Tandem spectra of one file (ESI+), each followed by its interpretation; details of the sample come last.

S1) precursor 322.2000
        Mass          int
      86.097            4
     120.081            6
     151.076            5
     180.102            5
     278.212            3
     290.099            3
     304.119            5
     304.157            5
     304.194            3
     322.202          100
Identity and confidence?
Low-mass fragments fit 151.076 C9H11O2+, 120.081 C8H10N+, 86.097 C5H12N+. Possible markers: 120.081 (phenylalanine immonium), 86.097 (leucine or isoleucine immonium). No confident formula. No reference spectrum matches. RT 4.2 min.

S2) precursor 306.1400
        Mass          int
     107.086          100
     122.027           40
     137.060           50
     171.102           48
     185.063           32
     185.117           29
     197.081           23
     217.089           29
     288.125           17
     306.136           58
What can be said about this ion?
No confident formula. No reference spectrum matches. RT 4.2 min.

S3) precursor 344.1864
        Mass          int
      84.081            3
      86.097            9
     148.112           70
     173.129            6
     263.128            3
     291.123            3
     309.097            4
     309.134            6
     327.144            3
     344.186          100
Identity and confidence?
Best ion formula, uncertain: C20H26NO4+. RT 4.2 min.
Assigned peaks: 84.081 C5H10N+; 86.097 C5H12N+; 148.112 C10H14N+; 263.128 C15H19O4+; 344.186 precursor

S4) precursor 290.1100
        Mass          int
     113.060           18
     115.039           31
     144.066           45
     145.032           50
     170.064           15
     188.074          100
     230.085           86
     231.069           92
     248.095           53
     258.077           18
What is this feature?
Low-mass fragments fit 144.066 C6H10NO3+, 115.039 C5H7O3+, 113.060 C6H9O2+. No confident formula. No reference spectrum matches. RT 4.2 min.

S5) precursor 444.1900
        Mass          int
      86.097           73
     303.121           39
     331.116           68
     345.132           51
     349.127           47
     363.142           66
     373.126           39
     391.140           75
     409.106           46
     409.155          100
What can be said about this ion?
Low-mass fragments fit 86.097 C5H12N+. Possible markers: 86.097 (leucine or isoleucine immonium). No confident formula. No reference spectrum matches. RT 4.2 min.

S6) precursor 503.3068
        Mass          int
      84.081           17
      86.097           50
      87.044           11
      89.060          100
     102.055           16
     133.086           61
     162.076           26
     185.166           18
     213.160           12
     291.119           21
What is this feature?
Low-mass fragments fit 162.076 C6H12NO4+, 133.086 C6H13O3+, 102.055 C4H8NO2+, 89.060 C4H9O2+, 87.044 C4H7O2+, 86.097 C5H12N+, 84.081 C5H10N+. Possible markers: 133.086 (polyethylene glycol unit), 89.060 (polyethylene glycol unit), 86.097 (leucine or isoleucine immonium). No confident formula. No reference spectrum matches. RT 4.3 min.

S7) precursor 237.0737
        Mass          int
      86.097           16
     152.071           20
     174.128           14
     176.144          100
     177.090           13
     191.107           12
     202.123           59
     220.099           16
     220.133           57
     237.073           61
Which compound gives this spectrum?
Low-mass fragments fit 86.097 C5H12N+. Possible markers: 86.097 (leucine or isoleucine immonium). No confident formula. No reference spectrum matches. RT 4.3 min.

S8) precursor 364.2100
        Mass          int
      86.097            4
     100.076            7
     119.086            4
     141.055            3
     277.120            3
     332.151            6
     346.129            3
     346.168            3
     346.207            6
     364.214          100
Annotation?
Low-mass fragments fit 141.055 C7H9O3+, 119.086 C9H11+, 100.076 C5H10NO+, 86.097 C5H12N+. Possible markers: 86.097 (leucine or isoleucine immonium). No confident formula. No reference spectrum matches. RT 4.3 min.

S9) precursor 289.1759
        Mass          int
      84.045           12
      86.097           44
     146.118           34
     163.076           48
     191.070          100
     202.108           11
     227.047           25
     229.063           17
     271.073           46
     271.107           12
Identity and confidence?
Ion formula C13H25N2O5+; adduct and structure open. A better scan would help confirm this. RT 4.3 min.

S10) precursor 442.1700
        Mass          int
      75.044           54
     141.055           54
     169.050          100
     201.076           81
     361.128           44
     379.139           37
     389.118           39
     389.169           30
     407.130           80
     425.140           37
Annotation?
Best ion formula, uncertain: C20H28NO10+. RT 4.3 min.
Assigned peaks: 75.044 C3H7O2+; 141.055 C7H9O3+; 169.050 C8H9O4+; 201.076 C9H13O5+; 361.128 C19H21O7+; 379.139 C19H23O8+; 389.169 C17H27NO9+•

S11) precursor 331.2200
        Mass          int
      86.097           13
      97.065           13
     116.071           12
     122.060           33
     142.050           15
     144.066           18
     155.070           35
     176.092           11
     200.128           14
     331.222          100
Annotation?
Low-mass fragments fit 122.060 C7H8NO+, 116.071 C5H10NO2+, 97.065 C6H9O+, 86.097 C5H12N+. Possible markers: 86.097 (leucine or isoleucine immonium). No confident formula. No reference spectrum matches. RT 4.3 min.

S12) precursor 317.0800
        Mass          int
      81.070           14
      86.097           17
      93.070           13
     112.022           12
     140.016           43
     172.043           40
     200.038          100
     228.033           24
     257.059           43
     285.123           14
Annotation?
Likely formula C12H16N2O6S ([M+H]+, ion C12H17N2O6S+). Likely class: Carboxylic acids and derivatives. RT 4.4 min.
Structure candidates for C12H16N2O6S [M+H]+, most likely first: COC(=O)CNC(=O)C1CSC2(C(=O)OC)CCC(=O)N12 (in silico), p=0.11; other, p=0.89
Assigned peaks: 81.070 C6H9+; 86.097 C5H12N+; 93.070 C7H9+; 112.022 C5H6NS+; 140.016 C6H6NOS+; 172.043 C7H10NO2S+; 200.038 C8H10NO3S+; 228.033 C9H10NO4S+; 257.059 C10H13N2O4S+

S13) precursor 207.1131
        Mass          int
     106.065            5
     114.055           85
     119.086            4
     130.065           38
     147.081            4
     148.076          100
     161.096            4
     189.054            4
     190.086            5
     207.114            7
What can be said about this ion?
Tentatively N-Acetylkynuramine, CC(=O)NCCC(=O)c1ccccc1N (C11H14N2O2, [M+H]+). RT 4.4 min.
Structure candidates for C11H14N2O2 [M+H]+, most likely first: N-Acetylkynuramine, CC(=O)NCCC(=O)c1ccccc1N, p=0.65; other, p=0.35
Assigned peaks: 106.065 C7H8N+; 114.055 C5H8NO2+; 130.065 C9H8N+; 148.076 C9H10NO+; 190.086 C11H12NO2+; 207.114 precursor

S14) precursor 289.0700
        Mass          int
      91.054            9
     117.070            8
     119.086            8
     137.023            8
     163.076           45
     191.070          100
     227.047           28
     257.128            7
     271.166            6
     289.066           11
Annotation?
Low-mass fragments fit 119.086 C9H11+, 117.070 C9H9+, 91.054 C7H7+. No confident formula. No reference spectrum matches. RT 4.4 min.

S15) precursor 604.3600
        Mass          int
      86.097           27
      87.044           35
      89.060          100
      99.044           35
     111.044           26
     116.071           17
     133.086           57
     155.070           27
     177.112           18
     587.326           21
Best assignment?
Candidate ion formulas, none certain: C32H50N3O8+, score 0.59. If C32H50N3O8+: peaks explained: 155.070 C8H11O3+, 116.071 C5H10NO2+, 111.044 C6H7O2+, 99.044 C5H7O2+, 87.044 C4H7O2+, 86.097 C5H12N+. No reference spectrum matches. RT 4.4 min.

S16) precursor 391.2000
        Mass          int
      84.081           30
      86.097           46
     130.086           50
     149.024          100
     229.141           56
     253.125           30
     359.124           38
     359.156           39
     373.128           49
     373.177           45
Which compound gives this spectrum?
Low-mass fragments fit 130.086 C6H12NO2+, 86.097 C5H12N+, 84.081 C5H10N+. Possible markers: 86.097 (leucine or isoleucine immonium), 84.081 (lysine or pipecolate immonium). No confident formula. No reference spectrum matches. RT 4.5 min.

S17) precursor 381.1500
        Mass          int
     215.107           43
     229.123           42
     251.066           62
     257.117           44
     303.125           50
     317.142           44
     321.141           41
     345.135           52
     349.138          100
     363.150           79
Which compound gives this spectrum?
No confident formula. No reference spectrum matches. RT 4.5 min.

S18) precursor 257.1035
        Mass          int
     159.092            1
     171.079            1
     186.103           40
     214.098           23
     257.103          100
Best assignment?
[M+H]+ of C13H12N4O2, probably Lumiflavin, Cc1cc2nc3c(O)nc(=O)nc-3n(C)c2cc1C. Likely class: Pteridines and derivatives. RT 4.5 min.
Structure candidates for C13H12N4O2 [M+H]+, most likely first: Lumiflavin, Cc1cc2nc3c(O)nc(=O)nc-3n(C)c2cc1C, p=0.82; other, p=0.18
Assigned peaks: 186.103 C11H12N3+; 214.098 C12H12N3O+; 257.103 precursor

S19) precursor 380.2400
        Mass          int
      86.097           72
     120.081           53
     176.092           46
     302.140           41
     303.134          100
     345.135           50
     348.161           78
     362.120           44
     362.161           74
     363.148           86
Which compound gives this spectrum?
Low-mass fragments fit 120.081 C8H10N+, 86.097 C5H12N+. Possible markers: 120.081 (phenylalanine immonium), 86.097 (leucine or isoleucine immonium). No confident formula. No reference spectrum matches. RT 4.5 min.

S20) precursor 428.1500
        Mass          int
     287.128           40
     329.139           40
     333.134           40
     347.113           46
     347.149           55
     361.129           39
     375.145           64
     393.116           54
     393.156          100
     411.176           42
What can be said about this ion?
Reads as metal adduct ion. RT 4.5 min.

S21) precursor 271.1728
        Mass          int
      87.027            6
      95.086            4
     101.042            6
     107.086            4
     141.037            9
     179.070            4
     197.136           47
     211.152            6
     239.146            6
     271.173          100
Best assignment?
Mass differences fit CH4O to 239.146, C2H4O2 to 211.152. Candidate ion formulas, none certain: C15H27O2S+, score 0.62. If C15H27O2S+: fragment formulas: 239.146 C14H23OS+, 211.152 C13H23S+, 197.136 C12H21S+, 141.037 C7H9OS+, 107.086 C8H11+, 101.042 C5H9S+, 95.086 C7H11+, 87.027 C4H7S+. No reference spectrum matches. RT 4.5 min.

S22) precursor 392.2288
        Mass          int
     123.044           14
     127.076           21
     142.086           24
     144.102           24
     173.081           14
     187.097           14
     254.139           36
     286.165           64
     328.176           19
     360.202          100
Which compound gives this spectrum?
Mass differences fit CH4O to 360.202. Candidate ion formulas, none certain: C18H34NO8+, score 0.86. If C18H34NO8+: fragments: 360.202 C17H30NO7+, 328.176 C16H26NO6+, 286.165 C14H24NO5+, 187.097 C9H15O4+, 173.081 C8H13O4+, 127.076 C7H11O2+, 123.044 C7H7O2+. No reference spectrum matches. RT 4.5 min.

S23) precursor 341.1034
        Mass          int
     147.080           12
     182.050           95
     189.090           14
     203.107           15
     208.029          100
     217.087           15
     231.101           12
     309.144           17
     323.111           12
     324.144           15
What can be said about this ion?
No confident formula. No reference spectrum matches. RT 4.5 min.

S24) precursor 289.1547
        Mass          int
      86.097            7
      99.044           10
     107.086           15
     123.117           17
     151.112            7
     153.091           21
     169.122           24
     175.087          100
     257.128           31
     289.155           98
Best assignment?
Likely formula C16H20N2O3 ([M+H]+, ion C16H21N2O3+). A better scan would help confirm this. RT 4.5 min.
Assigned peaks: 86.097 C5H12N+; 99.044 C5H7O2+; 107.086 C8H11+; 123.117 C9H15+; 151.112 C10H15O+; 153.091 C9H13O2+; 169.122 C10H17O2+; 175.087 C10H11N2O+; 257.128 C15H17N2O2+; 289.155 precursor

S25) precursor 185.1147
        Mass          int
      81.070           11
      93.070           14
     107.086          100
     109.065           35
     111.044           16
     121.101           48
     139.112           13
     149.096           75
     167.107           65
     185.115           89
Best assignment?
Best ion formula, uncertain: C8H18NaO3+. This ion alone may not settle the call. RT 4.6 min.

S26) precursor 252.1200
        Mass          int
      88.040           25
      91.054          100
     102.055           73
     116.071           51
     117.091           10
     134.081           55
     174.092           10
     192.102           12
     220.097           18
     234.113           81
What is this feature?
Low-mass fragments fit 134.081 C5H12NO3+, 117.091 C6H13O2+, 116.071 C5H10NO2+, 102.055 C4H8NO2+, 88.040 C3H6NO2+. No confident formula. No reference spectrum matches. RT 4.6 min.

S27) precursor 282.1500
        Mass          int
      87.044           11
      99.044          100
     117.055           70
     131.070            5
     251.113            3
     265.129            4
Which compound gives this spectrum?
Low-mass fragments fit 117.055 C5H9O3+, 99.044 C5H7O2+, 87.044 C4H7O2+. No confident formula. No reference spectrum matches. RT 4.6 min.

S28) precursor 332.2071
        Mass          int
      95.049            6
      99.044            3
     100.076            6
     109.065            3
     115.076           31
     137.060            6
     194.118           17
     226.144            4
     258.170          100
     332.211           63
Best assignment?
Candidate ion formulas, none certain: C16H30NO6+, score 0.65. If C16H30NO6+: main product ions: 258.170 C13H24NO4+, 226.144 C12H20NO3+, 137.060 C8H9O2+, 115.076 C6H11O2+, 100.076 C5H10NO+, 95.049 C6H7O+. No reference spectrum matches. RT 4.6 min.

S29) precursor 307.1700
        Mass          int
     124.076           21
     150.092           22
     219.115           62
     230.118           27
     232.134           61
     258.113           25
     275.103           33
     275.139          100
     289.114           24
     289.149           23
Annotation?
No confident formula. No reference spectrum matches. RT 4.7 min.

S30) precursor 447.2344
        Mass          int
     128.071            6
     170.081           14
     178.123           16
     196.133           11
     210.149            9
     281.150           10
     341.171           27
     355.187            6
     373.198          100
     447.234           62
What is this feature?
Best ion formula, uncertain: C20H35N2O9+. RT 4.7 min.
Assigned peaks: 128.071 C6H10NO2+; 170.081 C8H12NO3+; 178.123 C11H16NO+; 196.133 C11H18NO2+; 210.149 C12H20NO2+; 281.150 C14H21N2O4+; 341.171 C16H25N2O6+; 355.187 C17H27N2O6+; 373.198 C17H29N2O7+; 447.234 precursor

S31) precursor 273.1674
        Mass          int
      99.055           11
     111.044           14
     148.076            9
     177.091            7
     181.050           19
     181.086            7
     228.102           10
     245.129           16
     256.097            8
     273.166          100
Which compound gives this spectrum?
Low-mass fragments fit 99.055 C4H7N2O+. No confident formula. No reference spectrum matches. RT 4.7 min.

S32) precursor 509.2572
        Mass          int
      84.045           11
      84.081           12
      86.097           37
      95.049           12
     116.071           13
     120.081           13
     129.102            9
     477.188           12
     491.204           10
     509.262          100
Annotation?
Low-mass fragments fit 129.102 C6H13N2O+, 120.081 C8H10N+, 116.071 C5H10NO2+, 95.049 C6H7O+, 86.097 C5H12N+, 84.081 C5H10N+, 84.045 C4H6NO+. Possible markers: 120.081 (phenylalanine immonium), 86.097 (leucine or isoleucine immonium), 84.081 (lysine or pipecolate immonium). Candidate ion formulas, none certain: C19H37N6O10+, score 0.20. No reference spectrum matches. RT 4.8 min.

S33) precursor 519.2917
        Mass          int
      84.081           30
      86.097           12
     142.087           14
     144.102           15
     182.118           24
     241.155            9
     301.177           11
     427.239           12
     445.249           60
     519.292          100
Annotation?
Best ion formula, uncertain: C24H43N2O10+. RT 4.8 min.
Assigned peaks: 84.081 C5H10N+; 86.097 C5H12N+; 142.087 C7H12NO2+; 144.102 C7H14NO2+; 182.118 C10H16NO2+; 241.155 C12H21N2O3+; 301.177 C14H25N2O5+; 519.292 precursor

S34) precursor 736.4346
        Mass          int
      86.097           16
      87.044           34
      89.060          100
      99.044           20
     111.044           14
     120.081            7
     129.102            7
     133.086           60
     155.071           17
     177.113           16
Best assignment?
Likely formula C32H62O17 ([M+NH4]+, ion C32H66NO17+). RT 4.8 min.
Structure candidates for C32H62O17 [M+NH4]+, most likely first: OCCOCCOCCOCCOCCOCCOCCOC1COC2C(OCCOCCOCCOCCOCCOCCO)COC12 (in silico), p=0.12; other, p=0.88
Assigned peaks: 87.044 C4H7O2+; 89.060 C4H9O2+; 99.044 C5H7O2+; 111.044 C6H7O2+; 133.086 C6H13O3+; 155.071 C8H11O3+; 177.113 C8H17O4+

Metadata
Source given for the study: environmental samples
MS platform: Q Exactive
Extract: solid-phase extraction (PPL)
Material: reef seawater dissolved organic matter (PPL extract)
Setting: coral reef, Moorea
Dataset: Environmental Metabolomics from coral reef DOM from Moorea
